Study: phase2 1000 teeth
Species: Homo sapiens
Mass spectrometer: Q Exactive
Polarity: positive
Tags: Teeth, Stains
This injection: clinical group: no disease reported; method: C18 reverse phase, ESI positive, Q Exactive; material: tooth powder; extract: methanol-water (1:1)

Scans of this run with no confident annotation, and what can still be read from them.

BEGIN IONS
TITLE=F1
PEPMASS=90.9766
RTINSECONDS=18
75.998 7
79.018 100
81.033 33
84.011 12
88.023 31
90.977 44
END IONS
No annotation.

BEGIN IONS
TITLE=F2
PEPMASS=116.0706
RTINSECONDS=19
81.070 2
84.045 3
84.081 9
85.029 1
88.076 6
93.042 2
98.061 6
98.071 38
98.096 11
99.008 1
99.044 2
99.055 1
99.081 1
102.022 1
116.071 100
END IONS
The ion is C5H10NO2+.

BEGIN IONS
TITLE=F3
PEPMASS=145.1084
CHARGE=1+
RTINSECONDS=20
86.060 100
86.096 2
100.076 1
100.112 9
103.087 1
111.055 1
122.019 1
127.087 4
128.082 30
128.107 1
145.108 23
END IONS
[M+H]+ of C5H12N4O, probably 4-guanidinobutanamide, NC(=O)CCCN=C(N)N. Class: Carboxylic acids and derivatives. Estimated probability 0.86.
Assigned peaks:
86.060 C4H8NO+ (*CCCC(N)=O)
128.082 C5H10N3O+ (NH3 lost)
145.108 precursor
Candidates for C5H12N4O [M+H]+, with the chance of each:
4-guanidinobutanamide, NC(=O)CCCN=C(N)N 86%
4-(hydrazinylmethylideneamino)butanamide, NN=CNCCCC(N)=O 4%
not listed 10%

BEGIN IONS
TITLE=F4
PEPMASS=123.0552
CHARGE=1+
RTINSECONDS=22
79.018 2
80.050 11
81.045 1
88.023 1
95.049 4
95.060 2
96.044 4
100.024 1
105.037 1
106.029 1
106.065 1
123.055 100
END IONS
Tentatively Nicotinamide, NC(=O)c1cccnc1 (C6H6N2O, [M+H]+). Class: Pyridines and derivatives. Estimated probability 0.65.
Assigned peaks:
79.018 C5H3O+ (CH4N2 lost)
80.050 C5H6N+ (HNCO lost)
81.045 C4H5N2+ (C2H2O lost)
95.060 C5H7N2+ (CO lost)
96.044 C5H6NO+ (HCN lost)
106.029 C6H4NO+ (NH3 lost)
123.055 precursor
Candidates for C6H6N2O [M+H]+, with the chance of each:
Nicotinamide, NC(=O)c1cccnc1 65%
Isonicotinamide, NC(=O)c1ccncc1 8%
not listed 27%

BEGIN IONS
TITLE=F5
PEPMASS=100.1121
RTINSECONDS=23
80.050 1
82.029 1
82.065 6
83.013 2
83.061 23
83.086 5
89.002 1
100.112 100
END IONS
Ion formula probably C6H14N+.

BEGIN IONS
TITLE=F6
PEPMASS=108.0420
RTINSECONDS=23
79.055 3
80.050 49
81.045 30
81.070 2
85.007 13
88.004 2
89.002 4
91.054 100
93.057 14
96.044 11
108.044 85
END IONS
Unknown.

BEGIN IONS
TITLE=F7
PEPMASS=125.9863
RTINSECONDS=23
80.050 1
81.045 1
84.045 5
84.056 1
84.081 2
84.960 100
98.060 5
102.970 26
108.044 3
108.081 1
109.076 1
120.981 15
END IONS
Reads as calcium adduct ion (CaC3H4NO2+). Estimated probability 0.65.

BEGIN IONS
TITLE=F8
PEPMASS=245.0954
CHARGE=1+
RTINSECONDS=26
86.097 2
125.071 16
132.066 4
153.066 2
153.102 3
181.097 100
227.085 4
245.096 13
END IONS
Tentatively Cyclo(L-Pro-OMet), C[S+]([O-])CCC1NC(=O)C2CCCN2C1=O or a related isomer (C10H16N2O3S, [M+H]+). Class: Carboxylic acids and derivatives. Estimated probability 0.62.
Assigned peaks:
125.071 C6H9N2O+
181.097 C9H13N2O2+ (CH4OS lost)
227.085 C10H15N2O2S+ (H2O lost)
245.096 precursor
Candidates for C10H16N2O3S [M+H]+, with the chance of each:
Cyclo(L-Pro-OMet), C[S+]([O-])CCC1NC(=O)C2CCCN2C1=O 62%
not listed 38%

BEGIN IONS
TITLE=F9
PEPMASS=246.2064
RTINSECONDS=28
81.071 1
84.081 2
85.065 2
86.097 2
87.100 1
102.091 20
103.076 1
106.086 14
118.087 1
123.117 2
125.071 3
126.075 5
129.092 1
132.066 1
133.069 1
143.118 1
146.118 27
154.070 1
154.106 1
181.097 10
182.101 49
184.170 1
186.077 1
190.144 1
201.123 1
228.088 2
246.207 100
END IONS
The ion is C13H28NO3+. Estimated probability 0.98.
Assigned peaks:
84.081 C5H10N+
85.065 C5H9O+
86.097 C5H12N+
102.091 C5H12NO+
106.086 C4H12NO2+
123.117 C9H15+
146.118 C7H16NO2+
246.207 precursor
Candidates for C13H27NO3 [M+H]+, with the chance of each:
CC1(C)CC(O)CC(C)(C)N1CCOCCO (in silico) 20%
CC1(C)CC(OCCO)CC(C)(C)N1CCO 7%
not listed 73%

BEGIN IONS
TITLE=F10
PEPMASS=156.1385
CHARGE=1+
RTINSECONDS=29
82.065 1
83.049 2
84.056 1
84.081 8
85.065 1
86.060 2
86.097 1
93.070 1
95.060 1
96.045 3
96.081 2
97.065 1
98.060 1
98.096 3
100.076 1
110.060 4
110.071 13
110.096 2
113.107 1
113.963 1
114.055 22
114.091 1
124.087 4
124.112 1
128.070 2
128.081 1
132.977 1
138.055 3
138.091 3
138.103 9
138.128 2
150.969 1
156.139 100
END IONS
The ion is C9H18NO+. A better scan would help confirm this.

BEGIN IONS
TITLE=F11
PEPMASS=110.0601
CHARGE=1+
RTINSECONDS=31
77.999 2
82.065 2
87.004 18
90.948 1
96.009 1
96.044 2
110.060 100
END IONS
Ion formula probably C6H8NO+.

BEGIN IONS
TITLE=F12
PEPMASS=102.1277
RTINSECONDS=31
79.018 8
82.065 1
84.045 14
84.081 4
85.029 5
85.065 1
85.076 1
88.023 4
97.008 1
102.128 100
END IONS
Ion formula probably C6H16N+.

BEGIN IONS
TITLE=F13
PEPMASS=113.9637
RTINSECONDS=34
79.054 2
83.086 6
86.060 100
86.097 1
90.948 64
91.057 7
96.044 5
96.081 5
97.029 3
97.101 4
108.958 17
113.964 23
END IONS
No annotation.

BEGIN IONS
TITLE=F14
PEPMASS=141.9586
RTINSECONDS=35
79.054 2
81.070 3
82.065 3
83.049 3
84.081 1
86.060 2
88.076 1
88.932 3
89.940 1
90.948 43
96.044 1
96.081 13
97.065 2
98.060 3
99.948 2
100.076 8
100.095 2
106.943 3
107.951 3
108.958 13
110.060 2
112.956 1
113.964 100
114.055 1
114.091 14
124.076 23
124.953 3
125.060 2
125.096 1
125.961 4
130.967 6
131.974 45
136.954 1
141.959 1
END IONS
Reads as iron adduct ion (FeC3H4NO2+). Estimated probability 0.97.

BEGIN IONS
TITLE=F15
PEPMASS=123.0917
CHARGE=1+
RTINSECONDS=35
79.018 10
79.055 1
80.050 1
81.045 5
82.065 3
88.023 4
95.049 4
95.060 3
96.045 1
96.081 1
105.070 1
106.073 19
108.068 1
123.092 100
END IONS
Ion formula probably C7H11N2+.

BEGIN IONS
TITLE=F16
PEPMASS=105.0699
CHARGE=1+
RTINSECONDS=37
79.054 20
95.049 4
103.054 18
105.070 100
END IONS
The ion is C8H9+.
